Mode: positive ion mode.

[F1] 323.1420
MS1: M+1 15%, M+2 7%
146.0963 100 C10H12N+ (C6H11NO3S lost)
61.0106 84 C2H5S+
56.0494 40 C3H6N+
130.0678 36 C6H12NS+ (C10H11NO3 lost)
105.0700 31 C8H9+
192.1019 26 C11H14NO2+ (C5H9NOS lost)
120.0809 21 C8H10N+
75.0264 21 C3H7S+
129.0702 16 C10H9+ (C6H14N2O3S lost)
164.1196 13 C11H16O+•
91.0541 13 C7H7+
82.0650 11 C5H8N+
176.0739 11 C7H14NO2S+ (C9H9NO lost)
203.1176 10 C12H15N2O+ (C4H8O2S lost)
157.1213 8 C9H17O2+ (C7H6N2OS lost)
259.2108 8
61.0865 8
218.0568 7
206.0077 7
287.8136 7
ID: Likely formula C16H22N2O3S ([M+H]+, ion C16H23N2O3S+). Class: Carboxylic acids and derivatives. Retention time: 1.6 min. Collision energy 50.

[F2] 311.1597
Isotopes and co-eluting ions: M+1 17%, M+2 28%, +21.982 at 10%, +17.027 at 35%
166.0859 100 C9H12NO2+ (C6H11NO3 lost)
152.0705 90 C8H10NO2+ (C7H13NO3 lost)
70.0653 82 C4H8N+
97.0287 77 C5H5O2+
86.0966 50 C5H12N+
65.9737 46
303.0133 39
72.0807 37 C4H10N+
224.8821 37
156.8763 36
62.9483 36
ID: Best ion formula, uncertain: C15H23N2O5+. Retention time: 1.6 min. Collision energy 50.
Chance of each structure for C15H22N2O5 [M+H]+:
  CC(C)CC(N)C(=O)NC(Cc1ccc(O)c(O)c1)C(=O)O (34%)
  none of these (66%)

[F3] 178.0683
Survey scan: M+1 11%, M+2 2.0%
178.0684 100 precursor
176.0529 3
150.0366 2 C8H8NS+ (C2H4 lost)
163.0447 2 C9H9NS+•
145.0890 2 C10H11N+•
132.0806 2 C9H10N+ (CH2S lost)
95.0603 2
134.0959 1 C9H12N+ (CS lost)
117.0570 1 C8H7N+•
105.0697 1 C8H9+ (C2H3NS lost)
144.0808 1 C10H10N+ (H2S lost)
160.0757 1
84.9800 1
135.0252 1 C8H7S+ (C2H5N lost)
133.0878 1
135.0911 1
55.0000 1
ID: Composition C10H12NS+; not identified further. Retention time: 1.6 min. Collision energy 50.

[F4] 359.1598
72.0806 100 C4H10N+
86.0964 39 C5H12N+
70.0650 38 C4H8N+
97.0285 26 C5H5O2+
166.0860 24 C9H12NO2+ (C10H11NO3 lost)
100.0389 12 C4H6NO2+
69.0697 11 C5H9+
101.0228 10 C4H5O3+
118.0860 9 C5H12NO2+
196.0970 9 C10H14NO3+ (C9H9NO2 lost)
55.0542 8 C4H7+
83.0623 7
ID: Likely formula C19H22N2O5 ([M+H]+, ion C19H23N2O5+). Class: Carboxylic acids and derivatives. A better scan would help confirm this. The spectrum may be mixed. Retention time: 1.6 min. Collision energy 50.

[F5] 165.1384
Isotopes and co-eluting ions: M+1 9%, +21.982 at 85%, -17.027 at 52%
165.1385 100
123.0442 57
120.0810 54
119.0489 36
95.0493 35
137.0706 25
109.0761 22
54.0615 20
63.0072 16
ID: Best ion formula, uncertain: C10H17N2+. Retention time: 1.6 min. Collision energy 50.

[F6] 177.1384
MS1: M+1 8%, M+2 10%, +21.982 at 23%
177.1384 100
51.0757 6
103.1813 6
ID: Composition C11H17N2+; not identified further. A better scan would help confirm this. Retention time: 1.6 min. Collision energy 50.

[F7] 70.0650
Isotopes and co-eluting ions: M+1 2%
70.0650 100 precursor
43.0542 1 C3H7+ (HCN lost)
68.0495 1
ID: Composition C4H8N+; not identified further. Retention time: 1.6 min. Collision energy 50.

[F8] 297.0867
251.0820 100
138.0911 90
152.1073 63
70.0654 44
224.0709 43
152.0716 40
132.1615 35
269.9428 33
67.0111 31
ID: Composition C16H13N2O4+; not identified further. A better scan would help confirm this. The spectrum may be mixed. Retention time: 1.6 min. Collision energy 50.

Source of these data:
MS platform: Thermo Orbitrap Exploris 240
Run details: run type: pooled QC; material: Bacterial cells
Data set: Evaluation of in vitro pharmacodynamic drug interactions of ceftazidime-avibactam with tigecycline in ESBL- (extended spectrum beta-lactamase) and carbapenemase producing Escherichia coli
